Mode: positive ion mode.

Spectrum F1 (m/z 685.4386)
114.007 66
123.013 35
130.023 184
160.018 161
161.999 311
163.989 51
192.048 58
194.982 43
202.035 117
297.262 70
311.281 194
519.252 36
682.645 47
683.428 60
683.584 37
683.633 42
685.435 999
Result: Tentative composition C42H63NaO4P+. Another ion of the same compound would help confirm this. It comes off at 8.0 min.

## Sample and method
Source given for the study: Skin microbe isolates
Acquired on: impact HD
Setting: human skin isolate
Medium: TSB
Material: culture extract of skin isolate
Extract: SPE HLB, 100% MeOH elution
Project: Human Skin Microbiome Isolates
